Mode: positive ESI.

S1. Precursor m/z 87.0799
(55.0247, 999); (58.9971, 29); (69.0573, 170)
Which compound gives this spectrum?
Tentative composition C5H11O+. This scan alone may not settle the call. Much of the strong signal is not assigned to this ion. Eluted at 13.4 min.

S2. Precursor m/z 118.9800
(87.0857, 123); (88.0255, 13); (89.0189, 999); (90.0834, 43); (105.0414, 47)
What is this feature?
Reads as inorganic or metal-containing ion. This scan alone may not settle the call. Confidence 0.78. Eluted at 13.6 min.

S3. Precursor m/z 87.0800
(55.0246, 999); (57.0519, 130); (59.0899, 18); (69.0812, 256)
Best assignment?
Tentative composition C5H11O+. This scan alone may not settle the call. Much of the strong signal is not assigned to this ion. Eluted at 13.6 min.

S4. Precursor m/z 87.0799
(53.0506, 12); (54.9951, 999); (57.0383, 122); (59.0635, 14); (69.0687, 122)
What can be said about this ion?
The ion is C5H11O+. This scan alone may not settle the call. Much of the strong signal is not assigned to this ion. Eluted at 13.2 min.

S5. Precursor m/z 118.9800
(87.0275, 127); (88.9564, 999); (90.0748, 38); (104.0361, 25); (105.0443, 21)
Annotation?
Reads as inorganic or metal-containing ion. This scan alone may not settle the call. Confidence 0.78. Eluted at 13.5 min.

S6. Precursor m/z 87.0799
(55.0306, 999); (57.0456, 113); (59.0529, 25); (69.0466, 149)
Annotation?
Tentative composition C5H11O+. This scan alone may not settle the call. Much of the strong signal is not assigned to this ion. Eluted at 13.2 min.

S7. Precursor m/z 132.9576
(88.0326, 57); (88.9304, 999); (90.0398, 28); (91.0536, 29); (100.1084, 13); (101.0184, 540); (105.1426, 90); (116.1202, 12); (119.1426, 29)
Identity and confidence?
Reads as inorganic or metal-containing ion. This scan alone may not settle the call. Confidence 0.76. Eluted at 13.6 min.

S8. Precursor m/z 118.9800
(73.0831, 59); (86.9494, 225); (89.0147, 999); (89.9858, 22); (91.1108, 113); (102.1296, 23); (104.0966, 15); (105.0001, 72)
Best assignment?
Reads as inorganic or metal-containing ion. This scan alone may not settle the call. Confidence 0.78. Eluted at 13.6 min.

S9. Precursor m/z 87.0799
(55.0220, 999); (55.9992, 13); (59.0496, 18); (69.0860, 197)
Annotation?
Tentative composition C5H11O+. This scan alone may not settle the call. Much of the strong signal is not assigned to this ion. Eluted at 13.3 min.

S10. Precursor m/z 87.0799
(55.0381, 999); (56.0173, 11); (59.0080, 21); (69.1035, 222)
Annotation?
The ion is C5H11O+. This scan alone may not settle the call. Much of the strong signal is not assigned to this ion. Eluted at 13.4 min.

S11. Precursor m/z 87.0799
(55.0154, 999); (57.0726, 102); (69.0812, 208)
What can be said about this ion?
Tentative composition C5H11O+. This scan alone may not settle the call. Much of the strong signal is not assigned to this ion. Eluted at 13.4 min.

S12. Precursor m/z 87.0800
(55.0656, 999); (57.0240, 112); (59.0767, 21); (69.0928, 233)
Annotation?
Tentative composition C5H11O+. This scan alone may not settle the call. Much of the strong signal is not assigned to this ion. Eluted at 13.5 min.

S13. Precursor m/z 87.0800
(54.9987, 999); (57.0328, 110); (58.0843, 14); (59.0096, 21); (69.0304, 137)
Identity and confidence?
The ion is C5H11O+. This scan alone may not settle the call. Much of the strong signal is not assigned to this ion. Eluted at 13.2 min.

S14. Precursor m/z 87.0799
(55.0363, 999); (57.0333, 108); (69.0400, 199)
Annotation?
Tentative composition C5H11O+. This scan alone may not settle the call. Much of the strong signal is not assigned to this ion. Eluted at 13.5 min.

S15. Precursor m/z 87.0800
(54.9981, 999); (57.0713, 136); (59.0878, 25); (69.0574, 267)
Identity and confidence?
Tentative composition C5H11O+. This scan alone may not settle the call. Much of the strong signal is not assigned to this ion. Eluted at 13.5 min.

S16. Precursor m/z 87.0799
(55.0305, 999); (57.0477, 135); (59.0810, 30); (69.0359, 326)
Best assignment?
Tentative composition C5H11O+. This scan alone may not settle the call. Much of the strong signal is not assigned to this ion. Eluted at 13.6 min.

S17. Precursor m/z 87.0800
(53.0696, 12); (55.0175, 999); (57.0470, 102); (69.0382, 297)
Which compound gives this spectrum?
Tentative composition C5H11O+. This scan alone may not settle the call. Much of the strong signal is not assigned to this ion. Eluted at 13.7 min.

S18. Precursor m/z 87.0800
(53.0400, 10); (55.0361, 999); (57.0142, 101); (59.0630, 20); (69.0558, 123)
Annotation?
Tentative composition C5H11O+. This scan alone may not settle the call. Much of the strong signal is not assigned to this ion. Eluted at 13.3 min.

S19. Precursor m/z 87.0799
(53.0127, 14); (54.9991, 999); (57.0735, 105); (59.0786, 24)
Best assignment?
The ion is C5H11O+. This scan alone may not settle the call. Much of the strong signal is not assigned to this ion. Eluted at 13.4 min.

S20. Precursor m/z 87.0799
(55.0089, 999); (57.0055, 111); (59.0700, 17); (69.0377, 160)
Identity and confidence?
Tentative composition C5H11O+. This scan alone may not settle the call. Much of the strong signal is not assigned to this ion. Eluted at 13.3 min.

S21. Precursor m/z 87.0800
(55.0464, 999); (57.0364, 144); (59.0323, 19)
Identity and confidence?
The ion is C5H11O+. This scan alone may not settle the call. Much of the strong signal is not assigned to this ion. Eluted at 13.1 min.

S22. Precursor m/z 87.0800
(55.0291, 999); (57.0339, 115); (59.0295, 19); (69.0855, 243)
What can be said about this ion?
Tentative composition C5H11O+. This scan alone may not settle the call. Much of the strong signal is not assigned to this ion. Eluted at 13.5 min.

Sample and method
Species: Homo sapiens
Instrument: LTQ Orbitrap Velos (Thermo Scientific)
Study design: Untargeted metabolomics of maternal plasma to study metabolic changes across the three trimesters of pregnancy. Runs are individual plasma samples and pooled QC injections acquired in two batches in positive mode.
Material: maternal plasma
Study: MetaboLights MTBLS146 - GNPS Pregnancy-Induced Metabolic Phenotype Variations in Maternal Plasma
